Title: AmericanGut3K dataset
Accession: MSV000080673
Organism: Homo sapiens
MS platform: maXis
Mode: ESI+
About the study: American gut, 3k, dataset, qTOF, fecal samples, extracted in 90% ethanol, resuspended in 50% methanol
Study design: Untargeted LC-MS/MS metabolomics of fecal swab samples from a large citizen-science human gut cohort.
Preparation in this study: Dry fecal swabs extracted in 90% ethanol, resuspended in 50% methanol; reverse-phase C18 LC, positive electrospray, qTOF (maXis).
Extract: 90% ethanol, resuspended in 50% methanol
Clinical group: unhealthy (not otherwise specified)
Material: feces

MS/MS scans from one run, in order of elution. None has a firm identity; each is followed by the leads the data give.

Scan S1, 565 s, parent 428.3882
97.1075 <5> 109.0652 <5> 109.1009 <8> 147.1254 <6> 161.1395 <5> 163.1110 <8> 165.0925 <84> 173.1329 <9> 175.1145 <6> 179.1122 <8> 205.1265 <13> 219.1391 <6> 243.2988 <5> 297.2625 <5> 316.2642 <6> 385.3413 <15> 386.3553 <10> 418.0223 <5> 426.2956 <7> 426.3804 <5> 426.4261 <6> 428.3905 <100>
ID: Tentative composition C29H50NO+. This scan alone may not settle the call.

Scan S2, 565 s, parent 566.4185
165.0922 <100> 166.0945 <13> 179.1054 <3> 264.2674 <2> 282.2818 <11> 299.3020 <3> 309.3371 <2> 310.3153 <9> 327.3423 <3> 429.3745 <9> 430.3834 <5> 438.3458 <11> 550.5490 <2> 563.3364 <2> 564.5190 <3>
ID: Tentative composition C36H56NO4+. This scan alone may not settle the call.

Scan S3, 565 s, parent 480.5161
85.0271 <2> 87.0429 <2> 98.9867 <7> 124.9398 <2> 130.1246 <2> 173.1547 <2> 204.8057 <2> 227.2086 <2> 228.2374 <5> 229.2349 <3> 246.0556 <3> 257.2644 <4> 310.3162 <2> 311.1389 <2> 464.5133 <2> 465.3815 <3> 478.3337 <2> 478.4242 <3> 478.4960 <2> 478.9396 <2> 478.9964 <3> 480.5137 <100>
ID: Tentative composition C32H66NO+. This scan alone may not settle the call.

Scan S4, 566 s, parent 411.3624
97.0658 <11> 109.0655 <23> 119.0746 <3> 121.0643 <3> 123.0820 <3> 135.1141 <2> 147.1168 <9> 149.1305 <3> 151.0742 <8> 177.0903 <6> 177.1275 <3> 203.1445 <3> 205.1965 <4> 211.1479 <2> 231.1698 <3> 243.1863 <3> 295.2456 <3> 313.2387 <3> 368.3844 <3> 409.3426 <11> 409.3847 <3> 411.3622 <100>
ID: Tentative composition C29H47O+. This scan alone may not settle the call.

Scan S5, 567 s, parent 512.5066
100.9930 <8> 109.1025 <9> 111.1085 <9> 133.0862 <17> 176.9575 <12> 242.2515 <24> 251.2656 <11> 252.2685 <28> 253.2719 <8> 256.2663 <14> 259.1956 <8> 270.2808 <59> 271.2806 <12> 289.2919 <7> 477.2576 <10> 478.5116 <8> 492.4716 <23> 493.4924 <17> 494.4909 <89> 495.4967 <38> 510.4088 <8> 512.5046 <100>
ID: Tentative composition C32H66NO3+.

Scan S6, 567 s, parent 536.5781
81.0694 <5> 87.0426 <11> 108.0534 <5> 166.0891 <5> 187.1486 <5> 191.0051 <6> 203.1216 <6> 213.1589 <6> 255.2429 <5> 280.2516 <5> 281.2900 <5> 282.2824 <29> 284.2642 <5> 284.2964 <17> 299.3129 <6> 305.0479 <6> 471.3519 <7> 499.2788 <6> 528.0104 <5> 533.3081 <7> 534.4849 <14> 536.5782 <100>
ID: Tentative composition C36H74NO+. This scan alone may not settle the call.

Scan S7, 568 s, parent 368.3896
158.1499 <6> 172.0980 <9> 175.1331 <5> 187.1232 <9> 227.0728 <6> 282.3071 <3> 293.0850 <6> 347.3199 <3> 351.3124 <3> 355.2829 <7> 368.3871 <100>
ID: Tentative composition C24H50NO+. This scan alone may not settle the call.

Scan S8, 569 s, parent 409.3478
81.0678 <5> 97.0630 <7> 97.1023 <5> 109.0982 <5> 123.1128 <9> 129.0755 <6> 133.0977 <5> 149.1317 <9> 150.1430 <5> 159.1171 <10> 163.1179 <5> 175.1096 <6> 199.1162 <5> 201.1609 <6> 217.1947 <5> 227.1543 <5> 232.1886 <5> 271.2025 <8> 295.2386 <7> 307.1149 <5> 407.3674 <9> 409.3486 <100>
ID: Tentative composition C29H45O+. This scan alone may not settle the call.

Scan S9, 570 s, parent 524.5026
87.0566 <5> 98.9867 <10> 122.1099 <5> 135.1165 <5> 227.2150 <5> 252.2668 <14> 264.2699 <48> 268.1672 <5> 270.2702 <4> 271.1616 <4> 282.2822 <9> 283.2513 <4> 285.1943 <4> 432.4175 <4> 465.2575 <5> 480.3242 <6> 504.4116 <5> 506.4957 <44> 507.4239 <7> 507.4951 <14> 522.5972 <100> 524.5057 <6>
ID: The ion is C33H66NO3+. This scan alone may not settle the call.

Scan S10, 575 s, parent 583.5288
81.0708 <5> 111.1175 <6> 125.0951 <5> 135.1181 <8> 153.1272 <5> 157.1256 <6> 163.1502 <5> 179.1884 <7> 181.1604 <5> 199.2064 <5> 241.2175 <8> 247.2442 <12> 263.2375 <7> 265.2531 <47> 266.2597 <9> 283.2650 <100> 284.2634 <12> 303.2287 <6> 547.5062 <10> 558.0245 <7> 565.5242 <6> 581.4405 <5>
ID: The ion is C36H71O5+. This scan alone may not settle the call.

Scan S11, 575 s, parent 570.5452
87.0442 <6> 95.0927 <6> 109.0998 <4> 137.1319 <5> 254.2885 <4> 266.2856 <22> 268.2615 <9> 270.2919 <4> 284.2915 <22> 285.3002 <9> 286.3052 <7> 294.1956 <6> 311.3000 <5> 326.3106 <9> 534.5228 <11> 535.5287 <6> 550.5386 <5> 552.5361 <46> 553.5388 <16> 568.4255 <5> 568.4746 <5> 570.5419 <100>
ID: A weak lead: Cer 35:0;O3, C35H71NO4, [M+H]+.
Fragment ions: 570.5419 precursor | 552.5361 C35H70NO3+ | 534.5228 C35H68NO2+ | 268.2615 C17H34NO+ | 137.1319 C10H17+ | 87.0442 C4H7O2+

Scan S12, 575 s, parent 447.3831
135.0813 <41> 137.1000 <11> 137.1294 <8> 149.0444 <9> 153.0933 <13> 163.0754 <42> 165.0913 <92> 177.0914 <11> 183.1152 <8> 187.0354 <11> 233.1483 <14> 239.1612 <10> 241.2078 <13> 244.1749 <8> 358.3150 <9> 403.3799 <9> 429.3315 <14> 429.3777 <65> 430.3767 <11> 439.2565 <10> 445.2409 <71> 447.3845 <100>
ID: Likely formula C29H50O3 ([M+H]+, ion C29H51O3+).

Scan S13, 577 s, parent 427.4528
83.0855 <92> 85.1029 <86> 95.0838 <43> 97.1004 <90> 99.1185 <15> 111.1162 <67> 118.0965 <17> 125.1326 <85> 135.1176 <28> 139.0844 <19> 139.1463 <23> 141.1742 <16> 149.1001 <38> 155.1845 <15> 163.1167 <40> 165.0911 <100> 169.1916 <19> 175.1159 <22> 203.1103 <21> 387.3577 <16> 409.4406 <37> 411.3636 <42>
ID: Tentative formulas, best first: C28H59O2+, score 0.57. If right, neutral C28H58O2, [M+H]+. Under C28H59O2+: fragments: 409.4406 C28H57O+, 125.1326 C9H17+, 111.1162 C8H15+, 97.1004 C7H13+, 83.0855 C6H11+. Mass differences fit H2O to 409.4406.

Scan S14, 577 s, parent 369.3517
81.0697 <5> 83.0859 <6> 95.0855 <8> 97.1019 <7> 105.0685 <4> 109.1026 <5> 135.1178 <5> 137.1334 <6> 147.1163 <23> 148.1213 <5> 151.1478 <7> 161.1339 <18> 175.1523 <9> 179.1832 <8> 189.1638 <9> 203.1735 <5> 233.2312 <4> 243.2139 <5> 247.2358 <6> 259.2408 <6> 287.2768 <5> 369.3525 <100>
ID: [M+H-H2O]+ of C27H46O; a weak lead is Cholesterol, CC(C)CCCC(C)C1CCC2C3CC=C4CC(O)CCC4(C)C3CCC12C or something close to it.

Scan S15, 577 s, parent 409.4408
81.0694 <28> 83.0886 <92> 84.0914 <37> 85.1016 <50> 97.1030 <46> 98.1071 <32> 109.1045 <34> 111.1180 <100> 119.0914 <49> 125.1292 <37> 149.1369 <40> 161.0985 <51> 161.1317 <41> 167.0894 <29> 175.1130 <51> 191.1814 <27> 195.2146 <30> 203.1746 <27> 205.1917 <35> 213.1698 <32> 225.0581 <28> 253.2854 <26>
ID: Tentative composition C28H57O+.

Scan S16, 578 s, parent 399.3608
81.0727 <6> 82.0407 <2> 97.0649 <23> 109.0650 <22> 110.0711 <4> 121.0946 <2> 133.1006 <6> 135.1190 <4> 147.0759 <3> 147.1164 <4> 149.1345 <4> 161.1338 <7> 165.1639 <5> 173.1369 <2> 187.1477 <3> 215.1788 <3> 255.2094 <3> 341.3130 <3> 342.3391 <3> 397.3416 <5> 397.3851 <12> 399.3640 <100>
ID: Likely formula C28H46O ([M+H]+, ion C28H47O+). Class: Steroids and steroid derivatives.
Fragment ions: 399.3640 precursor | 255.2094 C19H27+ | 215.1788 C16H23+ | 187.1477 C14H19+ | 165.1639 C12H21+ | 147.1164 C11H15+ | 109.0650 C7H9O+ | 97.0649 C6H9O+
Ranked candidates for C28H46O [M+H]+: CCC(C)CCCC(C)C1CCC2C3CCC4=CC(=O)CCC4(C)C3CCC12C 0.29 | campest-4-en-3-one, CC(C)C(C)CCC(C)C1CCC2C3CCC4=CC(=O)CCC4(C)C3CCC12C 0.08 | CC(C)CCCC(C)C1CCC2C3C(C)CC4=CC(=O)CCC4(C)C3CCC12C 0.07 | CCC(CCCC(C)C)C1CCC2C3CCC4=CC(=O)CCC4(C)C3CCC12C 0.05 | something else 0.51

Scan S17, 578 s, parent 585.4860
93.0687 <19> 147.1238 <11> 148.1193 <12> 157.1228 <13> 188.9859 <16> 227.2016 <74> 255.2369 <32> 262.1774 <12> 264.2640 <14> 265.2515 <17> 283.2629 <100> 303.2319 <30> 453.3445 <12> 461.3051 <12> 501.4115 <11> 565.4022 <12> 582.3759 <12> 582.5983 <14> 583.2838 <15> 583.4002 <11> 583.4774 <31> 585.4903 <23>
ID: Tentative composition C38H65O4+.

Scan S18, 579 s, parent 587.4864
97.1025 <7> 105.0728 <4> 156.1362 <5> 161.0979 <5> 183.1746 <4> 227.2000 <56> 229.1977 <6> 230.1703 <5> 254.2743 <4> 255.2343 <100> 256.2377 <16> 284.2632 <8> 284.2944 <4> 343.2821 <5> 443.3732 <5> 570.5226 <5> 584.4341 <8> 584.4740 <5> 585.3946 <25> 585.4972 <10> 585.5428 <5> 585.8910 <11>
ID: Tentative composition C34H67O7+.

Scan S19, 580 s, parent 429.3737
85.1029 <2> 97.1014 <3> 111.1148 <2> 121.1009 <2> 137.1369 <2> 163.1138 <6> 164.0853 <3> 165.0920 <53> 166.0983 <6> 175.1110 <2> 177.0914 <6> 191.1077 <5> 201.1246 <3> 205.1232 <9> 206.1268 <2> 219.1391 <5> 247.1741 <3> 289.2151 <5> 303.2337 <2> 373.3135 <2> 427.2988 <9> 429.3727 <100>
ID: The ion is C29H49O2+. This scan alone may not settle the call.

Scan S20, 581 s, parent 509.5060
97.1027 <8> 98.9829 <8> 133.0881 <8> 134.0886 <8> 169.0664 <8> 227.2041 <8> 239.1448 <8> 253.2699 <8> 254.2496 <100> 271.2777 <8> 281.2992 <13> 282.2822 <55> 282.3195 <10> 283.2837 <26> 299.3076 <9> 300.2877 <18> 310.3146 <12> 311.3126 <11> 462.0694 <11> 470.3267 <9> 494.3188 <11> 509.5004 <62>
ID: Tentative composition C32H65N2O2+. This scan alone may not settle the call.

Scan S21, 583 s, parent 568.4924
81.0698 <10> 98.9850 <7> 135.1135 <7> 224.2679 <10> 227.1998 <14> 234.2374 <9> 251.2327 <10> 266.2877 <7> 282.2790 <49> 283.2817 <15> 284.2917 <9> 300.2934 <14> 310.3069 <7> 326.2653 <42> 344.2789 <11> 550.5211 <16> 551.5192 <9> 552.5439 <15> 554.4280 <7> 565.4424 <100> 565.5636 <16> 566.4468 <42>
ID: Tentative composition C34H66NO5+. Much of the strong signal is not assigned to this ion.

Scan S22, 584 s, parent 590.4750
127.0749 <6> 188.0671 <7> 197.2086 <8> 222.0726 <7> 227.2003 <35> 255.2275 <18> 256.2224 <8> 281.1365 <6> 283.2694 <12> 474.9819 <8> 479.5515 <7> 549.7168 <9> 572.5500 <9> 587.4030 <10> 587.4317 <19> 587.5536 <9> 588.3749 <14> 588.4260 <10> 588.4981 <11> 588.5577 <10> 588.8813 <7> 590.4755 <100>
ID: Tentative composition C36H64NO5+. This scan alone may not settle the call.
